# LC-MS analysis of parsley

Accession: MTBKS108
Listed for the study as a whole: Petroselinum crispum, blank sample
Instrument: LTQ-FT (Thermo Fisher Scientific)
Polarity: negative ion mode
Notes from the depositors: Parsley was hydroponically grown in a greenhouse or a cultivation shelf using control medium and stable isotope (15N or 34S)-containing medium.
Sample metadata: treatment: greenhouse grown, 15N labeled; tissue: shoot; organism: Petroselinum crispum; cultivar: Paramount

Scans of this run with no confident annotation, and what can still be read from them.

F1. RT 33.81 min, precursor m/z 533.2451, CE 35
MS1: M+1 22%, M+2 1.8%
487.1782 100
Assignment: Tentative formulas, best first: C29H36F3N2O2S- (score 0.38, explains 73%). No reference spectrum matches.

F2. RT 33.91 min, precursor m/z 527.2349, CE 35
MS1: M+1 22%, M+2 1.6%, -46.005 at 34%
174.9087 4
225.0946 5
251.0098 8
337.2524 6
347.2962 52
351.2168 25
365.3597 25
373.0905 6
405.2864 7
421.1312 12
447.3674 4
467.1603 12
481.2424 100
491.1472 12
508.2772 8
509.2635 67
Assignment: Tentative composition C22H39O14-. This scan alone may not settle the call. Some main peaks are unassigned, so the spectrum may be mixed.

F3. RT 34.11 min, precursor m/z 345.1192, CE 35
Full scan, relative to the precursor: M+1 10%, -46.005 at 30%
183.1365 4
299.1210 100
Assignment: Tentative composition C15H21O9-. This scan alone may not settle the call. Some main peaks are unassigned, so the spectrum may be mixed.

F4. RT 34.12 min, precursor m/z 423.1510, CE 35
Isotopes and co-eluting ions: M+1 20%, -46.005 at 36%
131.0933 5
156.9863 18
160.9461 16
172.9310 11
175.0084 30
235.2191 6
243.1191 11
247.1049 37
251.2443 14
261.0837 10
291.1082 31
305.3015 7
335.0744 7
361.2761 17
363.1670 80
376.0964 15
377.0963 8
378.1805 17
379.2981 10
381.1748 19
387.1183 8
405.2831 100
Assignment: Tentative composition C17H27O12-. This scan alone may not settle the call. Some main peaks are unassigned, so the spectrum may be mixed.

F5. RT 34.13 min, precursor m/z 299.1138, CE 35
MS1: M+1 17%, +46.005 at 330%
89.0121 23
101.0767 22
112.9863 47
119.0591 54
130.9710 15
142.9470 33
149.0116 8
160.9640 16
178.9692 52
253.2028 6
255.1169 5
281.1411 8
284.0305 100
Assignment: Tentative composition C14H19O7-. This ion alone may not settle the call. Some main peaks are unassigned, so the spectrum may be mixed.

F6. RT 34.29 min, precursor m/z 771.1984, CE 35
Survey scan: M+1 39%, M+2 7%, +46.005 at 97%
609.1251 100 C30H25O14-
Assignment: Tentative composition C33H39O21-. This ion alone may not settle the call. Estimated probability 0.61.

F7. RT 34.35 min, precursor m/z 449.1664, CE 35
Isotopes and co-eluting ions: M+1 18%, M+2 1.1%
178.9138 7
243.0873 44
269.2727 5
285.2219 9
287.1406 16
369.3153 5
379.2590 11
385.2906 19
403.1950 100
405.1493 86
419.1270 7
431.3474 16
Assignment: Tentative composition C19H29O12-. This scan alone may not settle the call. Some main peaks are unassigned, so the spectrum may be mixed.

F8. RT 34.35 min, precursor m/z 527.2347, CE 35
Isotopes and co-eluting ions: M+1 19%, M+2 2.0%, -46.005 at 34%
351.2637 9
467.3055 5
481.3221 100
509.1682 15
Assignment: The ion is C22H39O14-. This scan alone may not settle the call. Some main peaks are unassigned, so the spectrum may be mixed.

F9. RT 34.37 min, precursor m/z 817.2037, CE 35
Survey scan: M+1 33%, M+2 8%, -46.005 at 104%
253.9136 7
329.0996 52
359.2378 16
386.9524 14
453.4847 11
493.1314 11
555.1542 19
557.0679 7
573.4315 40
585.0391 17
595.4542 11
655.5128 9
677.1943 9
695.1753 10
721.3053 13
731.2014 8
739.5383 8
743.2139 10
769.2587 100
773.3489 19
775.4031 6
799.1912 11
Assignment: Tentative composition C34H41O23-. This scan alone may not settle the call. Some main peaks are unassigned, so the spectrum may be mixed.

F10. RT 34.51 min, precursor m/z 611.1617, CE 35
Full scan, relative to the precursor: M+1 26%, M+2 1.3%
209.0869 5
239.1598 4
329.1776 5
371.1145 60 C20H19O7-
401.1204 49
431.1960 15
449.3442 7
473.0758 16
491.0822 100 C22H19O13-
503.0775 11
521.1839 11
593.1915 17
Assignment: Tentative composition C27H31O16-. This scan alone may not settle the call. Estimated probability 0.71.
Candidates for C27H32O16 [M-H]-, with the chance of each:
  Hydroxysafflor Yellow A, O=C1C(=C(O)C=Cc2ccc(O)cc2)C(O)=C(C2OC(CO)C(O)C(O)C2O)C(=O)C1(O)C1OC(CO)C(O)C(O)C1O (0.27)
  none of these (0.73)

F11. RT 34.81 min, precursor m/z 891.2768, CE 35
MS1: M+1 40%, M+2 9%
445.1596 100 C34H21O-
446.2684 65 C26H38O6-•
Assignment: Tentative composition C38H51O24-. This scan alone may not settle the call. Estimated probability 0.84.

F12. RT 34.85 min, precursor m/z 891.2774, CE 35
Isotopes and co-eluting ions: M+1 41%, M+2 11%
445.1937 100 C17H33O13-
Assignment: Tentative composition C38H51O24-. This scan alone may not settle the call. Estimated probability 0.84.

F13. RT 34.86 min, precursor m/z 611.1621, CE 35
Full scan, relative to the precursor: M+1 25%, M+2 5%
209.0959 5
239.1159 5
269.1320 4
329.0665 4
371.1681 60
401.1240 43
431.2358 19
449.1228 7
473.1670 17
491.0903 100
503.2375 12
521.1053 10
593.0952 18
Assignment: The ion is C27H31O16-. This scan alone may not settle the call. Some main peaks are unassigned, so the spectrum may be mixed.

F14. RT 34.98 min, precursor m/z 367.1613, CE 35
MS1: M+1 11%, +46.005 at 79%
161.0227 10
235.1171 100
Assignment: Tentative formulas, best first: C16H23N4O6- (score 0.09, explains 83%). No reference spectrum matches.

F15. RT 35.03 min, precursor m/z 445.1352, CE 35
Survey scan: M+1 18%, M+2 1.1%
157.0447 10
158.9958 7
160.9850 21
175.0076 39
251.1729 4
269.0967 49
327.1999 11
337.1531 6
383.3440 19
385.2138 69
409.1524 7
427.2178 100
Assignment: Tentative composition C19H25O12-. This scan alone may not settle the call. Some main peaks are unassigned, so the spectrum may be mixed.

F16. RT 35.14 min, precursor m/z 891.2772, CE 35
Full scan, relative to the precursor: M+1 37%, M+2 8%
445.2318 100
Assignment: Tentative composition C38H51O24-. This scan alone may not settle the call.

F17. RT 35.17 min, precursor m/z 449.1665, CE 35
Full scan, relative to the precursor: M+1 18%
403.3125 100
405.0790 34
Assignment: Tentative composition C19H29O12-. This scan alone may not settle the call. Some main peaks are unassigned, so the spectrum may be mixed.

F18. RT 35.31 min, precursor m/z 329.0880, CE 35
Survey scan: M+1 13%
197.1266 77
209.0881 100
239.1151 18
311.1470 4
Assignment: Tentative composition C14H17O9-. This scan alone may not settle the call. Some main peaks are unassigned, so the spectrum may be mixed.

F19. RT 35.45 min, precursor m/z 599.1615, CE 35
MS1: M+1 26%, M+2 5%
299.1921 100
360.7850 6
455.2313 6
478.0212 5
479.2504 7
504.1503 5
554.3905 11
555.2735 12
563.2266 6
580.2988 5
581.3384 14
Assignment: Tentative composition C26H31O16-. This scan alone may not settle the call. Some main peaks are unassigned, so the spectrum may be mixed.

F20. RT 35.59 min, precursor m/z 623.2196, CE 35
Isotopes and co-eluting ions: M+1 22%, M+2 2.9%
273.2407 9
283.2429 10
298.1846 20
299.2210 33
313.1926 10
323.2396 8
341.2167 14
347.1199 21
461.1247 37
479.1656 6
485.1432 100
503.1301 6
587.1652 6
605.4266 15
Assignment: Tentative formulas, best first: C27H35N4O13- (score 0.16, explains 79%). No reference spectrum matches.

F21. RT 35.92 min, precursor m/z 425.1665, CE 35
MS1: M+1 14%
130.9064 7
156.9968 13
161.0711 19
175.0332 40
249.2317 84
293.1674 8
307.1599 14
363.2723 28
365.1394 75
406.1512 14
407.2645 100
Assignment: Tentative composition C17H29O12-. Some main peaks are unassigned, so the spectrum may be mixed.

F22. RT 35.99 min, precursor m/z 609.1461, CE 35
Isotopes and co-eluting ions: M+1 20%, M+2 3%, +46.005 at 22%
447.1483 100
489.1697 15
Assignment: The ion is C27H29O16-. This scan alone may not settle the call.
